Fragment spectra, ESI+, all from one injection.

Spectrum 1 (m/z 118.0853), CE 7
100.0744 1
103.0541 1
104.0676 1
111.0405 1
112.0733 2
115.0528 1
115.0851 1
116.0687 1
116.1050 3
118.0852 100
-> Best ion formula, uncertain: C5H12NO2+. tR 729 s.

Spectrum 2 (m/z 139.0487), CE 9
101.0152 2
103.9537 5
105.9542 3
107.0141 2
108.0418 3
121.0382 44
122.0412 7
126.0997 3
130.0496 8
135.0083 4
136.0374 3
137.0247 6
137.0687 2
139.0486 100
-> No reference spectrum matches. Tentative formulas, best first: C6H7N2O2+ 0.63. If right, neutral C6H6N2O2, [M+H]+. Mass differences fit H2O to 121.0382. tR 728 s.

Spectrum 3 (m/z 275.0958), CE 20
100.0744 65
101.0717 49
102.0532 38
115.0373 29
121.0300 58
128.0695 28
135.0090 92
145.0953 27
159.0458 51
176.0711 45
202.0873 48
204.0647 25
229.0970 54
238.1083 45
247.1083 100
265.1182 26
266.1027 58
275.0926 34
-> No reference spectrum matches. Formula: undetermined. By mass alone: 145.0953 C6H13N2O2+, 102.0532 C4H8NO2+. tR 729 s.

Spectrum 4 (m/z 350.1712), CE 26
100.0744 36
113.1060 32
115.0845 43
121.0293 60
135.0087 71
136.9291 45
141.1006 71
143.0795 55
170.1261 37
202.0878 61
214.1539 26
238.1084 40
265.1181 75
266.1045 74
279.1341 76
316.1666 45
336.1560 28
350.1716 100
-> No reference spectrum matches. Formula: undetermined. By mass alone: 143.0795 C6H11N2O2+, 113.1060 C6H13N2+. tR 732 s.

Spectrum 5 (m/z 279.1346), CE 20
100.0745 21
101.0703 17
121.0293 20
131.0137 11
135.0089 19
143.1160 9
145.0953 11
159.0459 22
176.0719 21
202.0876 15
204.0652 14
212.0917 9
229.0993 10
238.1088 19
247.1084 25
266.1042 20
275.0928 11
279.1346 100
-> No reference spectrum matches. Tentative formulas, best first: C11H23N2O4S+ 0.11. Mass differences fit CH4O to 247.1084. By mass alone: 145.0953 C6H13N2O2+, 101.0703 C4H9N2O+. tR 729 s.

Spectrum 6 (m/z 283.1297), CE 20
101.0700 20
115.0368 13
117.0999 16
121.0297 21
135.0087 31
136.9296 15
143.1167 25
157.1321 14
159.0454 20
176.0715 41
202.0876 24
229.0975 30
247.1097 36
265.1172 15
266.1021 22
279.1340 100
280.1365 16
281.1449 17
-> Likely metal adduct ion. Estimated probability 0.54. tR 729 s.

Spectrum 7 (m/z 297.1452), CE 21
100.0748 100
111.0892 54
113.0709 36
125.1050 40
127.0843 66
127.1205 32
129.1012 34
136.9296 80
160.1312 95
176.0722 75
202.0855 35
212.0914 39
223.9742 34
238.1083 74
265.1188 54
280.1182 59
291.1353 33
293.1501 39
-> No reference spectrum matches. Formula: undetermined. Mass differences fit NH3 to 280.1182, CH4O to 265.1188. By mass alone: 113.0709 C5H9N2O+. tR 729 s.

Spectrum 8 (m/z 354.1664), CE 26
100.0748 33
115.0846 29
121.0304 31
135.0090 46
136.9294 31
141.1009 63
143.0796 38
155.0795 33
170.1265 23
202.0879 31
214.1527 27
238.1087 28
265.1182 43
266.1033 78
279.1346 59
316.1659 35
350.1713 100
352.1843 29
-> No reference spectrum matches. Formula: undetermined. Mass differences fit C2H5NO2 to 279.1346. By mass alone: 143.0796 C6H11N2O2+. tR 732 s.

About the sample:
Organism or sample type: Homo sapiens
Instrument: Agilent 6550 QTOF
Sample: method: HILIC positive mode; clinical group: unexplained infertility; material: follicular fluid; sample source: Follicular fluid; fertility status: UI
Study: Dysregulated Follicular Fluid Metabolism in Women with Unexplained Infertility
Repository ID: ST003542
